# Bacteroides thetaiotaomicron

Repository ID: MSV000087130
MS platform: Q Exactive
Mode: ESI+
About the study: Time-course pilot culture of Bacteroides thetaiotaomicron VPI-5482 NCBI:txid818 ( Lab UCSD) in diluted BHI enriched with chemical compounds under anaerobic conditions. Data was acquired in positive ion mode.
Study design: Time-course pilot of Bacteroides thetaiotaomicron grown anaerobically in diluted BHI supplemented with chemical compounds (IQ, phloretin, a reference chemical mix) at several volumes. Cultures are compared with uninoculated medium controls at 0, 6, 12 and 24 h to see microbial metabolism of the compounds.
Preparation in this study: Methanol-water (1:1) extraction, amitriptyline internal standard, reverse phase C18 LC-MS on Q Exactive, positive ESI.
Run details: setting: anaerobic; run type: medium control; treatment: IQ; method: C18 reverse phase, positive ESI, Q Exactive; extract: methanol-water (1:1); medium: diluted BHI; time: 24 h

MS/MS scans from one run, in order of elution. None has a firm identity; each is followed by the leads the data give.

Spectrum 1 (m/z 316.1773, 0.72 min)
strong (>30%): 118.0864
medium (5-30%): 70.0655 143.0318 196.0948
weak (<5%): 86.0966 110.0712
Low-mass fragments fit 118.0864 C5H12NO2+, 70.0655 C4H8N+. Commonly read as 70.0655 (proline immonium), though other structures fit.

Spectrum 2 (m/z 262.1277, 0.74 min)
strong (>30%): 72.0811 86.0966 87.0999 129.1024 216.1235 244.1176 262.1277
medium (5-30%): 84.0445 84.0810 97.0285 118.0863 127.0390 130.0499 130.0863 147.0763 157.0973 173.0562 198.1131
Neutral losses: H2O to 244.1176, C5H8O4 to 130.0863. Low-mass fragments fit 157.0973 C7H13N2O2+, 130.0863 C6H12NO2+, 130.0499 C5H8NO3+, 129.1024 C6H13N2O+, 127.0390 C6H7O3+, 118.0863 C5H12NO2+, 97.0285 C5H5O2+, 86.0966 C5H12N+, 84.0810 C5H10N+, 84.0445 C4H6NO+, 72.0811 C4H10N+. Commonly read as 86.0966 (leucine or isoleucine immonium), 84.0810 (lysine or pipecolate immonium), though other structures fit.

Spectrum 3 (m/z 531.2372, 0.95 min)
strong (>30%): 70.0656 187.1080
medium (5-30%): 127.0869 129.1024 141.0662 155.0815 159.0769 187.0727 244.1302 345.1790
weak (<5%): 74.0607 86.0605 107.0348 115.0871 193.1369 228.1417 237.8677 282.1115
Low-mass fragments fit 159.0769 C6H11N2O3+, 155.0815 C7H11N2O2+, 141.0662 C6H9N2O2+, 129.1024 C6H13N2O+, 127.0869 C6H11N2O+, 70.0656 C4H8N+. Commonly read as 70.0656 (proline immonium), though other structures fit.

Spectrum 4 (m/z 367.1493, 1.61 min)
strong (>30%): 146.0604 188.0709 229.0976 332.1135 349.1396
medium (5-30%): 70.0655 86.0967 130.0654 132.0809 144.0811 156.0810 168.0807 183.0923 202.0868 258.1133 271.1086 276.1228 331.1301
[M+H]+ of C17H22N2O7; probably 1-beta-D-Glucopyranosyl-L-tryptophan, NC(Cc1cn(C2OC(CO)C(O)C(O)C2O)c2ccccc12)C(=O)O or a near isomer.
Peak formulas, by exact mass: 70.0655: C4H8N+; 86.0967: C5H12N+; 130.0654: C9H8N+; 132.0809: C9H10N+; 144.0811: C10H10N+; 146.0604: C9H8NO+; 156.0810: C11H10N+; 168.0807: C12H10N+; 183.0923: C12H11N2+; 188.0709: C11H10NO2+; 202.0868: C12H12NO2+; 229.0976: C13H13N2O2+; 258.1133: C15H16NO3+; 271.1086: C15H15N2O3+ (loss of C2H8O4); 276.1228: C15H18NO4+ (loss of C2H5NO3); 331.1301: C17H19N2O5+ (loss of 2 H2O); 332.1135: C17H18NO6+ (loss of H2O + NH3); 349.1396: C17H21N2O6+ (loss of H2O)
Ranked candidates for C17H22N2O7 [M+H]+: Tryptophan 2-C-mannoside, NC(Cc1c(C2OC(CO)C(O)C(O)C2O)[nH]c2ccccc12)C(=O)O 0.30; 1-beta-D-Glucopyranosyl-L-tryptophan, NC(Cc1cn(C2OC(CO)C(O)C(O)C2O)c2ccccc12)C(=O)O 0.22; O=C(O)C1Cc2c([nH]c3ccccc23)C(C(O)C(O)C(O)C(O)CO)N1 0.03; not listed 0.45

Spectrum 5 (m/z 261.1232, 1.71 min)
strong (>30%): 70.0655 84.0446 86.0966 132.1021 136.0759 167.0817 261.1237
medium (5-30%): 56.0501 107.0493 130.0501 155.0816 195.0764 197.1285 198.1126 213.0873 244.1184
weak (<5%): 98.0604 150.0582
[M+H]+ of C14H16N2O3; probably cyclo(tyrosyl-prolyl), O=C1NC(Cc2ccc(O)cc2)C(=O)N2CCCC12 or a near isomer.
Peak formulas, by exact mass: 56.0501: C3H6N+; 70.0655: C4H8N+; 84.0446: C4H6NO+; 86.0966: C5H12N+; 98.0604: C5H8NO+; 107.0493: C7H7O+; 130.0501: C5H8NO3+; 136.0759: C8H10NO+; 155.0816: C7H11N2O2+; 167.0817: C8H11N2O2+ (loss of C6H6O); 195.0764: C9H11N2O3+ (loss of C5H6); 261.1237: C14H17N2O3+ (precursor)
Ranked candidates for C14H16N2O3 [M+H]+: cyclo(tyrosyl-prolyl), O=C1NC(Cc2ccc(O)cc2)C(=O)N2CCCC12 0.89; not listed 0.11

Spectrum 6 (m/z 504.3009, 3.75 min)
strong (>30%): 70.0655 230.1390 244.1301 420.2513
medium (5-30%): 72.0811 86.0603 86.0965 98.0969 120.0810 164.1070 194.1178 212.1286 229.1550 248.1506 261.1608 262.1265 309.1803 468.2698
Low-mass fragments fit 164.1070 C10H14NO+, 120.0810 C8H10N+, 98.0969 C6H12N+, 86.0965 C5H12N+, 86.0603 C4H8NO+, 72.0811 C4H10N+, 70.0655 C4H8N+. Commonly read as 86.0965 (leucine or isoleucine immonium), 70.0655 (proline immonium), though other structures fit.

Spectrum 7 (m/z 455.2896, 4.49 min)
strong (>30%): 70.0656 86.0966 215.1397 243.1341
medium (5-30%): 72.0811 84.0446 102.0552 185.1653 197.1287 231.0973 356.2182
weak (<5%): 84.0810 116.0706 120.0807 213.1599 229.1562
Ion C22H39N4O6+, likely [M+H]+ of C22H38N4O6; structure open. Class: Carboxylic acids and derivatives.
Peak formulas, by exact mass: 70.0656: C4H8N+; 72.0811: C4H10N+; 84.0446: C4H6NO+; 86.0966: C5H12N+; 102.0552: C4H8NO2+; 116.0706: C5H10NO2+; 185.1653: C10H21N2O+; 197.1287: C10H17N2O2+; 215.1397: C10H19N2O3+; 231.0973: C9H15N2O5+; 243.1341: C11H19N2O4+; 356.2182: C17H30N3O5+ (loss of C5H9NO)
Ranked candidates for C22H38N4O6 [M+H]+: CCC(C)C1NC(=O)C(CCC(=O)O)NC(=O)C(C(C)CC)NC(=O)C(C(C)C)NC1=O (in silico) 0.05; CCC(C)C1NC(=O)C(CCC(=O)O)NC(=O)C(C(C)C)NC(=O)C(C(C)CC)NC1=O (in silico) 0.03; CCC(C)C1NC(=O)C(CCC(=O)O)NC(=O)C(CC(C)C)NC(=O)C(C(C)C)NC1=O (in silico) 0.03; not listed 0.89

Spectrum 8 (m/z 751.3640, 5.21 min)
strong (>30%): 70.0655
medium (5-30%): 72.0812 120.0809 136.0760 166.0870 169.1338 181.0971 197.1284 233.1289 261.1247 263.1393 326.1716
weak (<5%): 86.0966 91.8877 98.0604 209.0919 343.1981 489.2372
[M+H]+ of C38H50N6O10; a weak lead is CC(C)C(NC(=O)C1CCCN1C(=O)C(N)Cc1ccc(O)cc1)C(=O)NC(CCC(=O)O)C(=O)N1CCCC1C(=O)NC(Cc1ccccc1)C(=O)O or something close to it. A better scan would help confirm this.
Peak formulas, by exact mass: 70.0655: C4H8N+; 72.0812: C4H10N+; 120.0809: C8H10N+; 136.0760: C8H10NO+; 166.0870: C9H12NO2+; 169.1338: C9H17N2O+; 181.0971: C9H13N2O2+; 197.1284: C10H17N2O2+; 209.0919: C10H13N2O3+; 233.1289: C13H17N2O2+; 261.1247: C14H17N2O3+; 263.1393: C14H19N2O3+; 326.1716: C15H24N3O5+
Ranked candidates for C38H50N6O10 [M+H]+: CC(C)C(NC(=O)C1CCCN1C(=O)C(N)Cc1ccc(O)cc1)C(=O)NC(CCC(=O)O)C(=O)N1CCCC1C(=O)NC(Cc1ccccc1)C(=O)O 0.52; not listed 0.48

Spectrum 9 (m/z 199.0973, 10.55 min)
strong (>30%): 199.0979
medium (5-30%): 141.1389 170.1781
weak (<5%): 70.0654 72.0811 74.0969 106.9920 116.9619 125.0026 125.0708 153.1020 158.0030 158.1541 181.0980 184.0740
Low-mass fragments fit 70.0654 C4H8N+.

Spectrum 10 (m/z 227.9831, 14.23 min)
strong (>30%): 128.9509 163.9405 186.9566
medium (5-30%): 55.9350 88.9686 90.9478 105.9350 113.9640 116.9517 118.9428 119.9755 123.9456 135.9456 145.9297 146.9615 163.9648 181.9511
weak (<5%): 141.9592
Likely inorganic or metal-containing ion.
